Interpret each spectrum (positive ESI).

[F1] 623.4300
strong (>30%): 67.055 [C5H7+] 79.055 [C6H7+] 81.071 [C6H9+] 91.055 [C7H7+] 93.070 [C7H9+] 95.050 [C6H7O+] 95.086 [C7H11+] 105.070 [C8H9+] 109.065 [C7H9O+] 119.086 [C9H11+] 131.086 [C10H11+] 291.195 [C18H27O3+] 623.430 [C39H59O6+ precursor]
medium (5-30%): 113.060 [C6H9O2+]
-> Ion formula probably C39H59O6+. Energy setting: 27.5.

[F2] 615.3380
strong (>30%): 91.055 [C7H7+] 112.112 [C7H14N+] 119.049 [C8H7O+] 129.139 [C7H17N2+] 147.044 [C9H7O2+] 175.039 [C10H7O3+] 207.065 [C11H11O4+] 264.123 [C14H18NO4+] 335.196 [C18H27N2O4+] 615.338 [C32H47N4O8+ precursor]
medium (5-30%): 84.081 [C5H10N+] 153.018 [C7H5O4+] 409.281 598.314 [C32H44N3O8+]
-> Likely formula C32H46N4O8 ([M+H]+, ion C32H47N4O8+). Energy setting: 27.5.
Structure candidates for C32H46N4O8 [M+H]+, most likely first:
COc1cc(C=CC(=O)N(CCCN)CCCCN(CCCN)C(=O)C=Cc2cc(OC)c(O)c(OC)c2)cc(OC)c1O 14%
none of these 86%

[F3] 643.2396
strong (>30%): 583.219 [C32H31N4O7+]
medium (5-30%): 425.162 [C25H21N4O3+] 426.169 441.193 [C26H25N4O3+] 453.152 467.173 468.178 469.188 481.149 [C26H25O9+] 496.172 [C25H26N3O8+] 555.224 [C31H31N4O6+] 584.222 615.245 [C33H35N4O8+] 643.239 [C34H35N4O9+ precursor]
-> Ion formula probably C34H35N4O9+. Energy setting: 27.5.

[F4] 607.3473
strong (>30%): 67.055 [C5H7+] 79.055 [C6H7+] 81.034 [C5H5O+] 81.070 [C6H9+] 91.055 [C7H7+] 93.070 [C7H9+] 107.086 [C8H11+] 607.347 [C33H51O10+ precursor]
medium (5-30%): 55.055 [C4H7+] 69.071 [C5H9+] 95.086 [C7H11+] 105.070 [C8H9+] 149.132 [C11H17+] 195.138 [C12H19O2+]
-> Ion formula probably C33H51O10+. Energy setting: 27.5.

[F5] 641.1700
strong (>30%): 318.037 [C15H10O8+•] 333.060 [C16H13O8+] 495.113 [C22H23O13+]
medium (5-30%): 71.050 [C4H7O+] 85.029 [C4H5O2+]
weak (<5%): 153.018 [C7H5O4+] 317.029 [C15H9O8+] 605.150 [C28H29O15+]
-> [M+H]+ of C28H32O17; probably laricitrin 3-O-rutinoside, COc1cc(-c2oc3cc(O)cc(O)c3c(=O)c2OC2OC(COC3OC(C)C(O)C(O)C3O)C(O)C(O)C2O)cc(O)c1O or a near isomer. Likely class: Flavonoids. Energy setting: 27.5.

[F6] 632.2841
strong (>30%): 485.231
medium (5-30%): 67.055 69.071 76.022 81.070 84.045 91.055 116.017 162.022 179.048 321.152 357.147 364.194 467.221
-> No confident match or formula. Energy setting: 27.5.

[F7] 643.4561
strong (>30%): 57.034 [C3H5O+] 67.055 [C5H7+] 79.055 [C6H7+] 81.070 [C6H9+] 91.055 [C7H7+] 93.070 [C7H9+] 95.086 [C7H11+] 99.081 [C6H11O+] 105.070 [C8H9+] 107.086 [C8H11+] 119.086 [C9H11+] 273.185 [C18H25O2+] 335.258 [C21H35O3+] 643.456 [C39H63O7+ precursor]
-> Ion formula probably C39H63O7+. Energy setting: 27.5.

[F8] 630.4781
strong (>30%): 57.071 [C4H9+] 89.060 [C4H9O2+] 133.086 [C6H13O3+]
medium (5-30%): 71.086 [C5H11+] 73.066 [C4H9O+] 85.102 [C6H13+] 87.045 [C4H7O2+] 107.071 [C4H11O3+] 117.091 [C6H13O2+] 155.179 [C11H23+] 177.112 [C8H17O4+] 243.232 [C15H31O2+]
weak (<5%): 199.206 [C13H27O+] 287.257 [C17H35O3+]
-> [M+NH4]+ of C31H64O11; a weak lead is CCCCCCCCCCCOCCOCCOCCOCCOCCOCCOCCOCCOCCOCCO or something close to it. Likely class: Organooxygen compounds. Energy setting: 27.5.
Structure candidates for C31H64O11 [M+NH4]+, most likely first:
CCCCCCCCCCCOCCOCCOCCOCCOCCOCCOCCOCCOCCOCCO 60%
none of these 40%

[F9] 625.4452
strong (>30%): 55.055 [C4H7+] 67.055 [C5H7+] 79.055 [C6H7+] 81.070 [C6H9+] 91.055 [C7H7+] 93.070 [C7H9+] 95.086 [C7H11+] 105.070 [C8H9+] 607.435 [C39H59O5+] 625.446 [C39H61O6+ precursor]
medium (5-30%): 119.086 [C9H11+] 143.085 [C11H11+] 157.101 [C12H13+] 169.101 [C13H13+]
-> Ion formula probably C39H61O6+. Energy setting: 27.5.

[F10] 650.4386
strong (>30%): 86.097 [C5H12N+] 184.073 [C5H15NO4P+]
medium (5-30%): 60.082 [C3H10N+] 125.000 [C2H6O4P+] 650.440 [C33H65NO9P+ precursor]
-> Likely the lipid PC 25:1;O (C33H65NO9P, [M]+). Energy setting: 27.5.

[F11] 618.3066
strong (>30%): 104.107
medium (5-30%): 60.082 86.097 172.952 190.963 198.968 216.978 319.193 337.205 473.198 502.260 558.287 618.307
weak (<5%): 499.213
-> Precursor loses C2H4O2 to 558.287. Small ions: 104.107 C5H14NO+, 86.097 C5H12N+. Energy setting: 27.5.

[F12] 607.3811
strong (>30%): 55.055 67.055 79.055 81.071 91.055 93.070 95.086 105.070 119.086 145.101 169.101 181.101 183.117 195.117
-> Small ions: 169.101 C13H13+, 145.101 C11H13+, 119.086 C9H11+, 105.070 C8H9+, 95.086 C7H11+, 93.070 C7H9+, 91.055 C7H7+. Energy setting: 27.5.

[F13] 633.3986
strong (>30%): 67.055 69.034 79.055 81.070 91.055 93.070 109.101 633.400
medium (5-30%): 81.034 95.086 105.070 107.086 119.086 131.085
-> Small ions: 131.085 C10H11+, 119.086 C9H11+, 109.101 C8H13+, 107.086 C8H11+, 105.070 C8H9+, 95.086 C7H11+, 93.070 C7H9+, 91.055 C7H7+. Energy setting: 27.5.

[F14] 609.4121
strong (>30%): 609.412 [C36H58NaO6+ precursor]
medium (5-30%): 591.401 [C36H56NaO5+]
weak (<5%): 67.055 [C5H7+] 79.055 [C6H7+] 81.070 [C6H9+] 91.055 [C7H7+] 93.070 [C7H9+] 95.050 [C6H7O+] 105.070 [C8H9+] 275.201 [C18H27O2+] 315.194 [C18H28NaO3+]
-> Ion formula probably C36H58NaO6+. Energy setting: 27.5.

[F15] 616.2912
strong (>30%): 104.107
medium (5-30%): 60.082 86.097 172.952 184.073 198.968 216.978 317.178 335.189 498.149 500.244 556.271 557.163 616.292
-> Precursor loses C2H4O2 to 556.271. Small ions: 104.107 C5H14NO+, 86.097 C5H12N+. Energy setting: 27.5.

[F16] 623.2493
strong (>30%): 545.218 [C33H29N4O4+] 605.239 [C35H33N4O6+] 623.250 [C35H35N4O7+ precursor]
medium (5-30%): 55.055 [C4H7+] 67.055 [C5H7+] 79.055 [C6H7+] 81.071 [C6H9+] 91.055 [C7H7+] 93.070 [C7H9+] 105.070 [C8H9+] 499.213 517.224 [C32H29N4O3+] 529.224 [C33H29N4O3+] 573.213 [C34H29N4O5+]
-> Likely formula C35H34N4O7 ([M+H]+, ion C35H35N4O7+). Energy setting: 27.5.

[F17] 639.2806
strong (>30%): 639.280 [C36H39N4O7+ precursor]
medium (5-30%): 449.196 477.188 [C26H27N3O6+•] 579.260 [C34H35N4O5+] 624.256 [C35H36N4O7+•]
weak (<5%): 421.205 [C29H27NO2+•] 450.204 463.216 [C34H27N2+] 464.221 535.236 [C34H33NO5+•] 551.265 [C33H35N4O4+] 561.248 [C34H33N4O4+] 564.236 [C33H32N4O5+•] 621.271 [C36H37N4O6+]
-> Likely formula C36H38N4O7 ([M+H]+, ion C36H39N4O7+). Energy setting: 27.5.

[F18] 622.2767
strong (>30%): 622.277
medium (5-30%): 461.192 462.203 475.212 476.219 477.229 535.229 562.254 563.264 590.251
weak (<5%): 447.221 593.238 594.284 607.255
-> Precursor loses CH4O to 590.251, C6H10O4 to 476.219. Energy setting: 27.5.

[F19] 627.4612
strong (>30%): 67.055 [C5H7+] 69.071 [C5H9+] 79.055 [C6H7+] 81.070 [C6H9+] 91.055 [C7H7+] 93.070 [C7H9+] 95.086 [C7H11+] 105.070 [C8H9+] 107.086 [C8H11+] 119.086 [C9H11+] 275.200 [C18H27O2+] 335.257 [C21H35O3+] 609.452 [C39H61O5+] 627.461 [C39H63O6+ precursor]
-> Ion formula probably C39H63O6+. Energy setting: 27.5.

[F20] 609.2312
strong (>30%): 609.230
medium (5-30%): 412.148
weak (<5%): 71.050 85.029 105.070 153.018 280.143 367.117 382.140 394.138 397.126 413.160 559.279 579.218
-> Small ions: 105.070 C8H9+, 85.029 C4H5O2+. Energy setting: 27.5.

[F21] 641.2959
strong (>30%): 641.297 [C36H41N4O7+ precursor]
medium (5-30%): 67.055 [C5H7+] 81.070 [C6H9+] 461.192 563.267 581.277
weak (<5%): 79.055 [C6H7+] 91.055 [C7H7+] 95.086 [C7H11+] 104.107 [C5H14NO+] 105.070 [C8H9+] 119.086 [C9H11+] 462.206 [C31H28NO3+] 623.428
-> Likely formula C36H40N4O7 ([M+H]+, ion C36H41N4O7+). Energy setting: 27.5.
Structure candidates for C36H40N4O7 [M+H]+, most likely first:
CC(=O)OC(C)C1=C(C)c2cc3[nH]c(cc4[nH]c(cc5nc(cc1n2)C(C)=C5CCC(=O)O)c(CCC(=O)O)c4C)c(C)c3C(C)O 9%
CCC1c2cc3[nH]c4c(c3C)C(=O)C(O)(C(=O)OC)c4c3nc(cc4[nH]c(cc(n2)C1C)c(C(C)=O)c4C)C(C)C3CCC(=O)OC 5%
CC(=O)OC(C)c1c(C)c2cc3nc(cc4nc(cc5[nH]c(cc1[nH]2)c(C)c5C(C)O)C(C)=C4CCC(=O)O)C(CCC(=O)O)=C3C (in silico) 5%
CC(O)=C1C2=NC(=Cc3[nH]c(c(CCC(=O)O)c3C)C=C3N=C(C=C4N=C1C(C(C)O)=C4C)C(C)=C3CCC(=O)O)C(C(C)O)=C2C 4%
none of these 77%

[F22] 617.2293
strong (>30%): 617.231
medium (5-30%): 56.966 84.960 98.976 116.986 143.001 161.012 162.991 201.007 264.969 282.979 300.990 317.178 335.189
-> No annotation. Energy setting: 27.5.

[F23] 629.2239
strong (>30%): 441.192 467.171 [C27H23N4O4+] 541.208 [C30H29N4O6+] 569.202 [C31H29N4O7+] 629.221 [C33H33N4O9+ precursor]
medium (5-30%): 425.162 [C27H23NO4+•] 426.169 439.135 453.153 468.178 469.186 496.170 [C25H26N3O8+] 597.196 601.228 [C32H33N4O8+]
-> Ion formula probably C33H33N4O9+. Energy setting: 27.5.

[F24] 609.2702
strong (>30%): 609.269 [C35H37N4O6+ precursor]
medium (5-30%): 67.055 [C5H7+] 79.055 [C6H7+] 81.071 [C6H9+] 91.055 [C7H7+] 93.070 [C7H9+] 95.086 [C7H11+] 105.070 [C8H9+] 145.101 [C11H13+] 433.199 [C25H27N3O4+•] 458.210 519.238 [C32H31N4O3+] 549.245 591.261 [C35H35N4O5+]
-> Ion formula probably C35H37N4O6+. Energy setting: 27.5.

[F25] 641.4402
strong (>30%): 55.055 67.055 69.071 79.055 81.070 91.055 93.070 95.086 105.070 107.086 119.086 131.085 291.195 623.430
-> Precursor loses H2O to 623.430. Small ions: 131.085 C10H11+, 119.086 C9H11+, 107.086 C8H11+, 105.070 C8H9+, 95.086 C7H11+, 93.070 C7H9+, 91.055 C7H7+. Energy setting: 27.5.

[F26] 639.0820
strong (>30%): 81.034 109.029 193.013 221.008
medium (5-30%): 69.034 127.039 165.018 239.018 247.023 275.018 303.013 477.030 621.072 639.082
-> Precursor loses H2O to 621.072, C6H10O5 to 477.030. Small ions: 127.039 C6H7O3+, 109.029 C6H5O2+. Energy setting: 27.5.

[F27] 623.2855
strong (>30%): 623.286 [C36H39N4O6+ precursor]
medium (5-30%): 405.207 417.164 [C33H21+] 431.181 432.190 433.201 519.238 [C32H31N4O3+] 563.265 [C34H35N4O4+]
weak (<5%): 389.177 [C26H21N4+] 418.177 445.205 [C31H27NO2+•] 476.220 477.233 [C35H29N2+] 579.260 [C34H35N4O5+]
-> Ion formula probably C36H39N4O6+. Energy setting: 27.5.

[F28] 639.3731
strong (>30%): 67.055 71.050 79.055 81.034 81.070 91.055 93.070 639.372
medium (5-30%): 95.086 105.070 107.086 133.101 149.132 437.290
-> Small ions: 149.132 C11H17+, 133.101 C10H13+, 107.086 C8H11+, 105.070 C8H9+, 95.086 C7H11+, 93.070 C7H9+, 91.055 C7H7+. Energy setting: 27.5.

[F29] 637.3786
strong (>30%): 61.029 [C2H5O2+] 85.029 [C4H5O2+] 91.039 [C3H7O3+] 97.029 [C5H5O2+] 127.039 [C6H7O3+] 313.273 [C19H37O3+]
medium (5-30%): 57.034 [C3H5O+] 57.071 [C4H9+] 69.034 [C4H5O+] 71.086 [C5H11+] 73.029 [C3H5O2+] 81.034 [C5H5O+] 145.049 [C6H9O4+] 239.237 [C16H31O+]
-> Ion formula probably C31H57O13+. Energy setting: 27.5.
